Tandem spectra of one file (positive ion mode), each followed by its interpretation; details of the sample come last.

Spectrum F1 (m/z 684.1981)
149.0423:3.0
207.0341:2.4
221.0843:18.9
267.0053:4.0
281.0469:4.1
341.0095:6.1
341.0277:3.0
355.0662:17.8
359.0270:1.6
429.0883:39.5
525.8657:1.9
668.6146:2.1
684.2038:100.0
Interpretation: Reads as siloxane background ion. Retention time: 8.2 min.

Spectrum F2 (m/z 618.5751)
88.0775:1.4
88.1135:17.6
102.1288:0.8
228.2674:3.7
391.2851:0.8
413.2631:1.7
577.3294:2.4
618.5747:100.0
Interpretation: Ion formula C38H77NNaO3+; adduct and structure open. This ion alone may not settle the call. Retention time: 8.2 min.

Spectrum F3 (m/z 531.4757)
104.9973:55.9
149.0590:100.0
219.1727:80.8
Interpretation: [M+H]+ of C35H62O3; a weak lead is Irganox 1076, CCCCCCCCCCCCCCCCCCOC(=O)CCc1cc(C(C)(C)C)c(O)c(C(C)(C)C)c1 or something close to it. Class: Fatty Acyls. Retention time: 8.3 min.
Structure candidates for C35H62O3 [M+H]+, most likely first: Irganox 1076, CCCCCCCCCCCCCCCCCCOC(=O)CCc1cc(C(C)(C)C)c(O)c(C(C)(C)C)c1 (46%); CCCCCCCCCCCCCCCCCCOC(=O)CCc1cc(CC(C)C)c(O)c(C(C)(C)C)c1 (6%); CC(C)CCCCCCCCCCCCCCCOC(=O)CCc1cc(C(C)(C)C)c(O)c(C(C)(C)C)c1 (6%); CCCCCCCCCCCCCCCCC(C)OC(=O)CCc1cc(C(C)(C)C)c(O)c(C(C)(C)C)c1 (5%); CCCCCCCCCCCCCCCCCCOC(=O)CCc1cc(CC(C)C)c(O)c(CC(C)C)c1 (5%); other (32%)
Peak formulas, by exact mass: 219.1727 = C15H23O+; 149.0590 = C9H9O2+

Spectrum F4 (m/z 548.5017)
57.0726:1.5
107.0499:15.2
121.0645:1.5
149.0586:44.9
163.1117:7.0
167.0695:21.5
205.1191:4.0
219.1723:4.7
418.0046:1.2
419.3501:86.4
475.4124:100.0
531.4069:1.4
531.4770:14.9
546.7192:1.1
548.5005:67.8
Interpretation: [M+NH4]+ of C35H62O3; a weak lead is Irganox 1076, CCCCCCCCCCCCCCCCCCOC(=O)CCc1cc(C(C)(C)C)c(O)c(C(C)(C)C)c1 or something close to it. Retention time: 8.3 min.
Structure candidates for C35H62O3 [M+NH4]+, most likely first: Irganox 1076, CCCCCCCCCCCCCCCCCCOC(=O)CCc1cc(C(C)(C)C)c(O)c(C(C)(C)C)c1 (62%); octadecyl 3-(2,3-ditert-butyl-4-hydroxyphenyl)propanoate, CCCCCCCCCCCCCCCCCCOC(=O)CCc1ccc(O)c(C(C)(C)C)c1C(C)(C)C (3%); other (35%)
Peak formulas, by exact mass: 548.5005 = precursor; 531.4770 = C35H63O3+ (NH3 lost); 475.4124 = C31H55O3+ (C4H11N lost); 419.3501 = C27H47O3+; 167.0695 = C9H11O3+; 163.1117 = C11H15O+; 149.0586 = C9H9O2+; 107.0499 = C7H7O+

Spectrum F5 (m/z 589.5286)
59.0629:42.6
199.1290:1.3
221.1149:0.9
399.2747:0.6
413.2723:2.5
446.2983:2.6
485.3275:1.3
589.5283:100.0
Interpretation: Ion formula C37H69N2O3+; adduct and structure open. This ion alone may not settle the call. Retention time: 8.3 min.

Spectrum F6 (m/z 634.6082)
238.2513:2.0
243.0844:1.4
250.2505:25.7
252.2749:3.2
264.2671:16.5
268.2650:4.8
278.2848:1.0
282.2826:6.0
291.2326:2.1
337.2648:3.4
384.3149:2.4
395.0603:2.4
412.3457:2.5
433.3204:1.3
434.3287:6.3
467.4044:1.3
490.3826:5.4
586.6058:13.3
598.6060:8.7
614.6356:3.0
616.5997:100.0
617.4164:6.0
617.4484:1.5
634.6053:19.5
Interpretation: Ion C41H80NO3+, likely [M+H]+ of C41H79NO3; structure open. This scan alone may not settle the call. Retention time: 8.3 min.
Peak formulas, by exact mass: 616.5997 = C41H78NO2+ (H2O lost); 268.2650 = C17H34NO+; 264.2671 = C18H34N+

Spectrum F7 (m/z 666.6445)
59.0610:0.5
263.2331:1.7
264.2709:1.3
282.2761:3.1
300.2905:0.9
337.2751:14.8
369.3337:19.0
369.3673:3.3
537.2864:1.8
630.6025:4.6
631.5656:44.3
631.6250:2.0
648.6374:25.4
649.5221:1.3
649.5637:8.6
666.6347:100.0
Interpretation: Reads as inorganic or metal-containing ion. This scan alone may not settle the call. Retention time: 8.3 min.

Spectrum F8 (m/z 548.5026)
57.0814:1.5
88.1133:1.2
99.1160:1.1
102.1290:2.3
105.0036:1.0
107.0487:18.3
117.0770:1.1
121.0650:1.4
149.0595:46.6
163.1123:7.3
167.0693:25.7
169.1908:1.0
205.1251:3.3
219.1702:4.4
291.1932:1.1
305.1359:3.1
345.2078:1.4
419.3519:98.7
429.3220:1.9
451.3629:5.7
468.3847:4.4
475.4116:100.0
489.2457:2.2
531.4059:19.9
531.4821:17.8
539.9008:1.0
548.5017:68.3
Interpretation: [M+NH4]+ of C35H62O3; a weak lead is Irganox 1076, CCCCCCCCCCCCCCCCCCOC(=O)CCc1cc(C(C)(C)C)c(O)c(C(C)(C)C)c1 or something close to it. Retention time: 8.7 min.
Structure candidates for C35H62O3 [M+NH4]+, most likely first: Irganox 1076, CCCCCCCCCCCCCCCCCCOC(=O)CCc1cc(C(C)(C)C)c(O)c(C(C)(C)C)c1 (62%); octadecyl 3-(2,3-ditert-butyl-4-hydroxyphenyl)propanoate, CCCCCCCCCCCCCCCCCCOC(=O)CCc1ccc(O)c(C(C)(C)C)c1C(C)(C)C (3%); other (35%)
Peak formulas, by exact mass: 548.5017 = precursor; 475.4116 = C31H55O3+ (C4H11N lost); 419.3519 = C27H47O3+; 167.0693 = C9H11O3+; 163.1123 = C11H15O+; 149.0595 = C9H9O2+; 107.0487 = C7H7O+

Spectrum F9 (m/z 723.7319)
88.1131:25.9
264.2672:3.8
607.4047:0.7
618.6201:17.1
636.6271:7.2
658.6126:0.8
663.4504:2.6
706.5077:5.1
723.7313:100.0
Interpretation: Fragments with one fitting formula: 88.1131 C5H14N+. Candidate ion formulas, none certain: C46H95N2O3+, score 0.33. Retention time: 8.8 min.

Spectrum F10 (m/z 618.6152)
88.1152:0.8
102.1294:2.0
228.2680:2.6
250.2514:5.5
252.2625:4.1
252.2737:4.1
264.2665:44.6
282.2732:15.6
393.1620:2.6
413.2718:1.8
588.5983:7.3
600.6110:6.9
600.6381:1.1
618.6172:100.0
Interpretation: Best ion formula, uncertain: C41H80NO2+. This ion alone may not settle the call. Retention time: 8.8 min.

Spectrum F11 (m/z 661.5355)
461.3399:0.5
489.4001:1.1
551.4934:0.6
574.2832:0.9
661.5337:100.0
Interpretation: Best ion formula, uncertain: C39H74NaO6+. This scan alone may not settle the call. Retention time: 8.8 min.

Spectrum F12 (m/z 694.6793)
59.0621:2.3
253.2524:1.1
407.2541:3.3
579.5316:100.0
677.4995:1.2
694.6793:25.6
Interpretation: Reads as inorganic or metal-containing ion. Retention time: 8.8 min.

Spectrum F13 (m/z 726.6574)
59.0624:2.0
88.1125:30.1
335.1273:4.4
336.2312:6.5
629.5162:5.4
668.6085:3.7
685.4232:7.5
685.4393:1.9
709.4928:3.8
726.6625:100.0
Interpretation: Best ion formula, uncertain: C44H88NO6+. This scan alone may not settle the call. Retention time: 8.8 min.

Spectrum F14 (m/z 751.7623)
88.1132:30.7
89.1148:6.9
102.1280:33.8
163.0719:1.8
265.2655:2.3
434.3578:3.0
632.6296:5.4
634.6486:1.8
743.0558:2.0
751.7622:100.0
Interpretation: Fragments with one fitting formula: 102.1280 C6H16N+, 88.1132 C5H14N+. Candidate ion formulas, none certain: C48H99N2O3+, score 0.28. Retention time: 9.0 min.

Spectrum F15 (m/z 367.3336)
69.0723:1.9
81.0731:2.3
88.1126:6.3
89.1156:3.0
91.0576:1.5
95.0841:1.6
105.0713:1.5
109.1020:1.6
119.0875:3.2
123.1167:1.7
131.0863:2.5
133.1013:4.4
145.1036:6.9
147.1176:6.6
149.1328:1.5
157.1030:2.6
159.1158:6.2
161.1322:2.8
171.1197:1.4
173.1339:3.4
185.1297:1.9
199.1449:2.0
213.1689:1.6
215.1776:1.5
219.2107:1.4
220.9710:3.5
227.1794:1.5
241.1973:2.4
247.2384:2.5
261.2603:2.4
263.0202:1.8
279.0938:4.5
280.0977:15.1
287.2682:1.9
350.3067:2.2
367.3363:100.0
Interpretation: Ion formula C27H43+; adduct and structure open. This scan alone may not settle the call. Retention time: 9.4 min.

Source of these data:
Run details: run type: pooled QC
Study: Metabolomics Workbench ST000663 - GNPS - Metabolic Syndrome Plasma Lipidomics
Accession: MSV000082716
